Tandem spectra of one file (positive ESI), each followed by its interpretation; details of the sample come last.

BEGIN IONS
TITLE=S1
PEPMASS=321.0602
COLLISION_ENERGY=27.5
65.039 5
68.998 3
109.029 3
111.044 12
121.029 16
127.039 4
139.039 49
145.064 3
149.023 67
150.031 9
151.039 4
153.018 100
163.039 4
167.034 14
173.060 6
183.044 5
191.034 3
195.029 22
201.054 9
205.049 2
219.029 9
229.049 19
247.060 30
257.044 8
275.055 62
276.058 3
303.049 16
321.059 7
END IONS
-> [M+H]+ of C15H12O8; best candidate, uncertain: Dihydromyricetin, O=C1c2c(O)cc(O)cc2OC(c2cc(O)c(O)c(O)c2)C1O. Confidence 0.65.
Assigned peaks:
321.059 = precursor
303.049 = C15H11O7+ (H2O lost)
275.055 = C14H11O6+ (CH2O2 lost)
257.044 = C14H9O5+ (CH2O2 + H2O lost)
247.060 = C13H11O5+ (C2H2O3 lost)
229.049 = C13H9O4+ (C2H4O4 lost)
219.029 = C11H7O5+
201.054 = C12H9O3+
195.029 = C9H7O5+
183.044 = C12H7O2+
173.060 = C11H9O2+
167.034 = C8H7O4+
153.018 = C7H5O4+
149.023 = C8H5O3+
139.039 = C7H7O3+
127.039 = C6H7O3+
121.029 = C7H5O2+
111.044 = C6H7O2+
65.039 = C5H5+
Structure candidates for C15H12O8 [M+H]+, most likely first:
Dihydromyricetin, O=C1c2c(O)cc(O)cc2OC(c2cc(O)c(O)c(O)c2)C1O (65%)
O=C1C(O)c2c(O)cc(O)cc2OC1c1ccc(O)c(O)c1O (15%)
O=C1c2c(O)cc(O)cc2OC(c2cc(O)c(O)cc2O)C1O (5%)
O=C1c2c(O)cc(O)cc2OC(c2c(O)cc(O)cc2O)C1O (5%)
none of these (10%)

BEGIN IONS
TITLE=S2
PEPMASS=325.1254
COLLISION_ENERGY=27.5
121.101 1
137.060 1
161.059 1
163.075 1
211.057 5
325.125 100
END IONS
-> Low-mass fragments fit 121.101 C9H13+. No confident formula. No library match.

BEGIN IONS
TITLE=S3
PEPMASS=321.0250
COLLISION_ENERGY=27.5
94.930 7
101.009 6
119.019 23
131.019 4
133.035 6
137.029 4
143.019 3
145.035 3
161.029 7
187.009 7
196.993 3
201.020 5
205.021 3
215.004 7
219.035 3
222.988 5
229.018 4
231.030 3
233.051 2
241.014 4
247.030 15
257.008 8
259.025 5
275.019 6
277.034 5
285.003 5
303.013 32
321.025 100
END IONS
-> Neutral losses: CO2 to 277.034, CH2O2 to 275.019. No confident formula. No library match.

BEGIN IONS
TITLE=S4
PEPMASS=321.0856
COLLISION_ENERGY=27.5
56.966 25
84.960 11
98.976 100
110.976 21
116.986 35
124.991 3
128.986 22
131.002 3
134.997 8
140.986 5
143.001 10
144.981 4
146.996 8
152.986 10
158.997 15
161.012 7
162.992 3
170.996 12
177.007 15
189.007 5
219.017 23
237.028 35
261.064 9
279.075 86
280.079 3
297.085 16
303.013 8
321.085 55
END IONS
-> Probably not a sample metabolite as such: calcium adduct ion, CaC11H21O8+. Confidence 0.61.

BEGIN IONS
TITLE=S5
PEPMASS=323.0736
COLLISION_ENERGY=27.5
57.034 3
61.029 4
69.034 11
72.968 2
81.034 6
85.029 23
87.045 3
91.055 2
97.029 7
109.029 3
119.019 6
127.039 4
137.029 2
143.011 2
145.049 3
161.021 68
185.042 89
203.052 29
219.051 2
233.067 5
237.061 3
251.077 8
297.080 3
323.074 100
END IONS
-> [M+Na]+ of C13H16O8; a weak lead is Benzoic acid + 1O, O-Hex, O=C(O)c1ccccc1OC1OC(CO)C(O)C(O)C1O or something close to it. Confidence 0.53.
Assigned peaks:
323.074 = precursor
251.077 = C9H15O8+ (C4HNa lost)
203.052 = C6H12NaO6+
185.042 = C6H10NaO5+
161.021 = C7H6NaO3+
127.039 = C6H7O3+
97.029 = C5H5O2+
85.029 = C4H5O2+
81.034 = C5H5O+
69.034 = C4H5O+
61.029 = C2H5O2+
Structure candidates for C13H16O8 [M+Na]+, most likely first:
Benzoic acid + 1O, O-Hex, O=C(O)c1ccccc1OC1OC(CO)C(O)C(O)C1O (13%)
glucosyl salicylate, O=C(OC1OC(CO)C(O)C(O)C1O)c1ccccc1O (6%)
none of these (81%)

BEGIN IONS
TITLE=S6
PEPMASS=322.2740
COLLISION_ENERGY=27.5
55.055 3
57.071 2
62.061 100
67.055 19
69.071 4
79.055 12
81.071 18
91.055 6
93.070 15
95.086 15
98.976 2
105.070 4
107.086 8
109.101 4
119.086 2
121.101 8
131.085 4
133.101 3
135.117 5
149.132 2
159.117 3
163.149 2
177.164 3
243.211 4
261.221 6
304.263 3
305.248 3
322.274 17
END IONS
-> A weak lead: NAE 18:3, C20H35NO2, [M+H]+. Confidence 0.97.
Assigned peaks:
322.274 = precursor
261.221 = C18H29O+ (C2H7NO lost)
135.117 = C10H15+
121.101 = C9H13+
107.086 = C8H11+
105.070 = C8H9+
95.086 = C7H11+
93.070 = C7H9+
91.055 = C7H7+
81.071 = C6H9+
79.055 = C6H7+
69.071 = C5H9+
67.055 = C5H7+
62.061 = C2H8NO+

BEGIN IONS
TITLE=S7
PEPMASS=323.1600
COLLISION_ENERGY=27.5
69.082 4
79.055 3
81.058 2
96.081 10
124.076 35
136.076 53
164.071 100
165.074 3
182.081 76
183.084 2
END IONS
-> Best ion formula, uncertain: C16H23N2O5+. Confidence 0.51.
Assigned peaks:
182.081 = C9H12NO3+
164.071 = C9H10NO2+
136.076 = C8H10NO+
124.076 = C7H10NO+
96.081 = C6H10N+

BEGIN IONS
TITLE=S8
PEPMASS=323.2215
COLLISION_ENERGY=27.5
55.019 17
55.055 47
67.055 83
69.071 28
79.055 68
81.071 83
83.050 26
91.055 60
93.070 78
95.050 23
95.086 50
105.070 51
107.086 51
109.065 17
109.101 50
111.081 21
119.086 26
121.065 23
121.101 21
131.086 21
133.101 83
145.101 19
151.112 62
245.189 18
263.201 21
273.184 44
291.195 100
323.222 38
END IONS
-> A weak lead: FA 18:4;O2 methyl ester, C19H30O4, [M+H]+. Confidence 0.52.
Assigned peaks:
323.222 = precursor
291.195 = C18H27O3+ (CH4O lost)
273.184 = C18H25O2+ (CH6O2 lost)
263.201 = C17H27O2+ (C2H4O2 lost)
151.112 = C10H15O+
145.101 = C11H13+
133.101 = C10H13+
131.086 = C10H11+
121.101 = C9H13+
121.065 = C8H9O+
119.086 = C9H11+
111.081 = C7H11O+
109.101 = C8H13+
109.065 = C7H9O+
107.086 = C8H11+
105.070 = C8H9+
95.086 = C7H11+
95.050 = C6H7O+
93.070 = C7H9+
91.055 = C7H7+
83.050 = C5H7O+
81.071 = C6H9+
79.055 = C6H7+
69.071 = C5H9+
67.055 = C5H7+
55.055 = C4H7+
55.019 = C3H3O+

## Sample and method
Source given for the study: Stachyurus yunnanensis
Instrument: Q Exactive
Data set: Reference metabolome of Stachyurus yunnanensis, several tissues, redundant spectra removed
